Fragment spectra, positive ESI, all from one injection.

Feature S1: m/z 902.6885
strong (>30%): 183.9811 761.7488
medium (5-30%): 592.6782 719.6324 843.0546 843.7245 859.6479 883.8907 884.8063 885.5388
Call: Tentative composition C50H97NO10P+. This scan alone may not settle the call. Eluted at 64.2 min.

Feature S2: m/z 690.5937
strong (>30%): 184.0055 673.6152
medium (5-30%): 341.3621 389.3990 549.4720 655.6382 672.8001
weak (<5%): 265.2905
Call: Likely inorganic or metal-containing ion. This scan alone may not settle the call. Estimated probability 0.77. Eluted at 63.3 min.

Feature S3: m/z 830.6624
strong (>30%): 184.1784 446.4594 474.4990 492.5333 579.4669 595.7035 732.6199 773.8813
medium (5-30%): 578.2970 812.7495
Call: Tentative composition C47H93NO8P+. Eluted at 61.3 min.

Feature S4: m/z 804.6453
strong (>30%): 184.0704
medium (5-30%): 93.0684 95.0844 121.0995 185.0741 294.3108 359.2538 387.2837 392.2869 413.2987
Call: Tentative composition C45H91NO8P+. This scan alone may not settle the call. Eluted at 59.8 min.

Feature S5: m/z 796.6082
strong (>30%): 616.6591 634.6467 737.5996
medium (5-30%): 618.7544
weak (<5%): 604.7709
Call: Tentative composition C42H87NO10P+. Eluted at 61.8 min.

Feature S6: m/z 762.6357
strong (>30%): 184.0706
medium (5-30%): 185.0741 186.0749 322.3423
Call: Ion formula C43H89NO7P+; adduct and structure open. This scan alone may not settle the call. Eluted at 61.5 min.

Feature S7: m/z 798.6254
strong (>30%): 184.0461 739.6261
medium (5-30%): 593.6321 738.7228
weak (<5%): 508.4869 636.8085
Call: Tentative composition C44H88NNaO7P+. The selected precursor is its M+2 isotope peak. Estimated probability 0.61. Eluted at 62.6 min.

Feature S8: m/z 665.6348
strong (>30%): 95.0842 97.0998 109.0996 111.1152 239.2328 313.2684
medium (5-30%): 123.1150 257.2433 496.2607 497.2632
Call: Likely inorganic or metal-containing ion. This scan alone may not settle the call. Estimated probability 0.78. Eluted at 68.0 min.

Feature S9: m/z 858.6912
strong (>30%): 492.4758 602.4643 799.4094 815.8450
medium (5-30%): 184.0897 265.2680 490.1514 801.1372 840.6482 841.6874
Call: Tentative composition C49H97NO8P+. This scan alone may not settle the call. Eluted at 61.7 min.

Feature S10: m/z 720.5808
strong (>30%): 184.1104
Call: Tentative composition C40H81NO7P+. The selected precursor is its M+2 isotope peak. Estimated probability 0.56. Eluted at 60.4 min.

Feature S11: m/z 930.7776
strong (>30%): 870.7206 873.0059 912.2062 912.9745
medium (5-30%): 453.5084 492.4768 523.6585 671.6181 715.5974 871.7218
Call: Tentative composition C57H104NO8+. Eluted at 66.6 min.

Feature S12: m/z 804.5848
strong (>30%): 420.2917 761.6924 786.6177
medium (5-30%): 184.0189 385.3704 [C27H47N+•] 619.7625 663.7183
weak (<5%): 760.7819
Call: Likely the lipid PE O-40:4 (C45H84NO7P, [M+Na]+). Another ion of the same compound would help confirm this. Estimated probability 0.73. Eluted at 60.8 min.

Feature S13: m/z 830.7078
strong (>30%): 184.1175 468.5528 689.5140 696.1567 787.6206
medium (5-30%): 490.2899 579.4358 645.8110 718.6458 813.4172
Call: Tentative composition C47H97N3O6P+. Another ion of the same compound would help confirm this. Eluted at 62.6 min.

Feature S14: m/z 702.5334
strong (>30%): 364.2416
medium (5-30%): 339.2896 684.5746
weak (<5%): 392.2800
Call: Tentative formulas, best first: C42H72NO7+ (75% of fragment height). Eluted at 59.9 min.

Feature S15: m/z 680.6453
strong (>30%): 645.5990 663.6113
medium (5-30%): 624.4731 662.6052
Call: Tentative formulas, best first: C43H87NO2P+ (46% of fragment height). Eluted at 67.2 min.

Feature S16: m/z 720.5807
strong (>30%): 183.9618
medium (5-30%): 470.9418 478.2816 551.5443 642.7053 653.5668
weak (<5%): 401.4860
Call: Tentative composition C40H81NO7P+. The selected precursor is its M+2 isotope peak. Eluted at 61.4 min.

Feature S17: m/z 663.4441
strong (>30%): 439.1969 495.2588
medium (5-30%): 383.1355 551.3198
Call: Tentative formulas, best first: C38H63O9+ (100% of fragment height). Eluted at 60.0 min.

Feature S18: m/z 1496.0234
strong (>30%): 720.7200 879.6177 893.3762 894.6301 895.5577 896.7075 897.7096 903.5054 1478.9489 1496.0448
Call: Tentative composition C81H150NaO18P2+. Another ion of the same compound would help confirm this. Much of the strong signal is not assigned to this ion. Eluted at 66.1 min.

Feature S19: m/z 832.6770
strong (>30%): 446.3740 [C25H53NO3P+] 472.4020 [C27H54NO5+] 745.6718 773.4246
medium (5-30%): 184.0251 [C7H6NO5+] 387.0390 474.3260 774.8127 789.7369 814.5912
Call: Tentatively the lipid PC 39:0 (C47H94NO8P, [M+H]+). This scan alone may not settle the call. Estimated probability 0.69. Eluted at 62.1 min.

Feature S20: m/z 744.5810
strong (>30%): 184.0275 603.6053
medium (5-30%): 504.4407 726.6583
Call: Tentative formulas, best first: C42H84NO5P2+ (69% of fragment height). Eluted at 66.0 min.

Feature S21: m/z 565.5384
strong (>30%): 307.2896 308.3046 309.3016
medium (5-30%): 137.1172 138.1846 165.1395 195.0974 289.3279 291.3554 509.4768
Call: Neutral losses: C4H8 to 509.4768. Low-mass fragments fit 165.1395 C10H17N2+. Eluted at 63.9 min.

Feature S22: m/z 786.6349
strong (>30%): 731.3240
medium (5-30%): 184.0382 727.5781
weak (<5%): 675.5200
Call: Tentative composition C45H89NO7P+. This scan alone may not settle the call. Much of the strong signal is not assigned to this ion. Eluted at 63.2 min.

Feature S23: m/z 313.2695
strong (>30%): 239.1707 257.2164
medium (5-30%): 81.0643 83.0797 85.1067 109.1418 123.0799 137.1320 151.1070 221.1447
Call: Unassigned. Eluted at 66.9 min.

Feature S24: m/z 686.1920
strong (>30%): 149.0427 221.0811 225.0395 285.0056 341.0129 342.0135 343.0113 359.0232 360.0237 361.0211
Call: Likely siloxane background ion. Estimated probability 0.95. Eluted at 61.3 min.

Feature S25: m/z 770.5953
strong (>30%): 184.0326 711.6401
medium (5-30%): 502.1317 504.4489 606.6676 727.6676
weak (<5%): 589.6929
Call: Tentative composition C42H84NNaO7P+. The selected precursor is its M+2 isotope peak. Eluted at 59.6 min.

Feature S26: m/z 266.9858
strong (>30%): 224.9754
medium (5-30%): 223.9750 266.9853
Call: Likely inorganic or metal-containing ion. Estimated probability 0.80. Eluted at 64.7 min.

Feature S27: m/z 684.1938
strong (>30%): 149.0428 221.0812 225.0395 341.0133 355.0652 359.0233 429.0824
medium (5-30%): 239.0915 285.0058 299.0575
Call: Likely siloxane background ion. Estimated probability 0.95. Eluted at 61.3 min.

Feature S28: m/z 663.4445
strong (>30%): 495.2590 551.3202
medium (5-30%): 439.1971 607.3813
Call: Tentative formulas, best first: C38H63O9+ (91% of fragment height). Eluted at 62.8 min.

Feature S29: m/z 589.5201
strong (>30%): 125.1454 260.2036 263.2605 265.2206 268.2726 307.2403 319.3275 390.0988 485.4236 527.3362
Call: Tentative composition C38H69O4+. This scan alone may not settle the call. Eluted at 62.3 min.

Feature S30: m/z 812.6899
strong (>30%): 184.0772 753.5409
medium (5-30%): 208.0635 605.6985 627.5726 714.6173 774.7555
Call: Tentative composition C48H95NO6P+. Much of the strong signal is not assigned to this ion. Eluted at 62.2 min.

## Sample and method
Organism or sample type: Homo sapiens
MS platform: LTQ Orbitrap Velos
Extract: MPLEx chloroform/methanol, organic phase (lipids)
Material: cultured lung cells, lipid extract
Method: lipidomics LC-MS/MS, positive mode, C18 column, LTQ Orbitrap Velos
Strain: Calu-3
Time: 12 h
Treatment: mock infection
Data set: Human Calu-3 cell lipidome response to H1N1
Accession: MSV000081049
